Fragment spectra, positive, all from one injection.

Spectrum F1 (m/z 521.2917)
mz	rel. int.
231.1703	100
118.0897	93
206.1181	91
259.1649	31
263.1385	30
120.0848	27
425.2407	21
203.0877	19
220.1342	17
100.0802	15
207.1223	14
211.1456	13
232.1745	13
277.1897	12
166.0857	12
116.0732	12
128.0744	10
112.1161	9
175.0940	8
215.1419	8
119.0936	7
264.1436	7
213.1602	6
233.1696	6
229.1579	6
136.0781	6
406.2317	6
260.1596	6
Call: C26H41N4O7+; most likely C26H40N4O7 as [M+H]+. No structure assigned. This scan alone may not settle the call. RT = 222 s.
Peak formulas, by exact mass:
166.0857: C9H12NO2+
206.1181: C12H16NO2+
211.1456: C11H19N2O2+
213.1602: C11H21N2O2+
220.1342: C13H18NO2+
231.1703: C11H23N2O3+
259.1649: C12H23N2O4+
260.1596: C11H22N3O4+
263.1385: C14H19N2O3+
277.1897: C16H25N2O2+
406.2317: C21H32N3O5+ loss of C5H9NO2
425.2407: C20H33N4O6+ loss of C6H8O

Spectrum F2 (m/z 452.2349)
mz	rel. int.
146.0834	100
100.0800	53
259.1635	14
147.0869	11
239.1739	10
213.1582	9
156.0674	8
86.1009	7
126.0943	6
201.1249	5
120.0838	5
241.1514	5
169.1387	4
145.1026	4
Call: Ion formula probably C22H34N3O7+. This scan alone may not settle the call. RT = 216 s.
Peak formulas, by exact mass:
145.1026: C11H13+
146.0834: C9H10N2+•
201.1249: C9H17N2O3+

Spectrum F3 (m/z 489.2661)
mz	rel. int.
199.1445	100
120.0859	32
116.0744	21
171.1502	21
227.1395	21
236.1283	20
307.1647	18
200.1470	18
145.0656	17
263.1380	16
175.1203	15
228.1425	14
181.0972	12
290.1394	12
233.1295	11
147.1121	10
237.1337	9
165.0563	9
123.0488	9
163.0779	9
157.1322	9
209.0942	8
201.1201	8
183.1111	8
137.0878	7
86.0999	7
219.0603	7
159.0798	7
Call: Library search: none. Formula: undetermined. Low-mass fragments fit 171.1502 C9H19N2O+, 147.1121 C6H15N2O2+. RT = 213 s

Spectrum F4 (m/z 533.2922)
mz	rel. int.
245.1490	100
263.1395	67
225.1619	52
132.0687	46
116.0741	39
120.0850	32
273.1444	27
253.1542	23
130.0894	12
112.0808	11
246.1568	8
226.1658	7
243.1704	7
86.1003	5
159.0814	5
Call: Ion formula probably C27H41N4O7+. RT = 220 s.
Peak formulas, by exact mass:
132.0687: C8H8N2+•
159.0814: C11H11O+
225.1619: C12H21N2O2+
243.1704: C12H23N2O3+
245.1490: C11H21N2O4+
253.1542: C13H21N2O3+
263.1395: C14H19N2O3+
273.1444: C12H21N2O5+

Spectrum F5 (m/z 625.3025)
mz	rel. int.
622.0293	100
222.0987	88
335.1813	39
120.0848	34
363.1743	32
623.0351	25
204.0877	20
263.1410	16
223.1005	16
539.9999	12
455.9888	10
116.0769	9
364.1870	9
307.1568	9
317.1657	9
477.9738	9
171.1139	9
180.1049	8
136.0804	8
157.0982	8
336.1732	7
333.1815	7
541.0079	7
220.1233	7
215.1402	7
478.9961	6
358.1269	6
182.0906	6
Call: Ion formula probably C29H45N4O11+. This scan alone may not settle the call. RT = 221 s

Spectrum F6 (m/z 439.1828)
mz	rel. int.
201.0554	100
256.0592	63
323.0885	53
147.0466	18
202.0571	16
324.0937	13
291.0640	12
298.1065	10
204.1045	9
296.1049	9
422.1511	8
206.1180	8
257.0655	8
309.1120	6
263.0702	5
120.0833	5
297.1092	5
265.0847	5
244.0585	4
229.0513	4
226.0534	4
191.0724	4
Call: C24H27N2O6+; most likely C24H26N2O6 as [M+H]+. No structure assigned. RT = 217 s.
Peak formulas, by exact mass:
201.0554: C12H9O3+
206.1180: C12H16NO2+
229.0513: C13H9O4+
256.0592: C14H10NO4+ loss of C10H17NO2
263.0702: C17H11O3+ loss of C7H16N2O3
265.0847: C17H13O3+ loss of C7H14N2O3
291.0640: C18H11O4+ loss of C6H16N2O2
297.1092: C13H17N2O6+ loss of C11H10
298.1065: C17H16NO4+ loss of C7H11NO2
309.1120: C19H17O4+ loss of C5H10N2O2

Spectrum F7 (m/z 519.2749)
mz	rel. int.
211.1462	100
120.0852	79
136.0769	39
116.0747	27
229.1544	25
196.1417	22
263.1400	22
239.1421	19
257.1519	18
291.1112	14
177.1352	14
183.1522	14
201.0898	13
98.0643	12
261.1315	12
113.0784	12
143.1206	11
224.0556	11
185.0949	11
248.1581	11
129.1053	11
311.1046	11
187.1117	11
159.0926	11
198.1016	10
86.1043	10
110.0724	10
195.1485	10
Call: Ion formula probably C26H39N4O7+. This scan alone may not settle the call. RT = 218 s

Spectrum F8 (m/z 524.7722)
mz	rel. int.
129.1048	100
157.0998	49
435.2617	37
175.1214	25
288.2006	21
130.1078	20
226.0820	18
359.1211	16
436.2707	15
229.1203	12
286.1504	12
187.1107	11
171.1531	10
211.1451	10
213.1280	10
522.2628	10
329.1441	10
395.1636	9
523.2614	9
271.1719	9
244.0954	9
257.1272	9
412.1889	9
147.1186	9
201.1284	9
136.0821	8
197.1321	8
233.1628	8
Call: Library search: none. Formula: undetermined. RT = 213 s

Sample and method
Species: Mus musculus
Mass spectrometer: maXis 4G
This injection: time: time point 2; material: feces; treatment: taurocholic acid gavage; extract: methanol-water (7:3)
Project: Bile acids gavage experiment
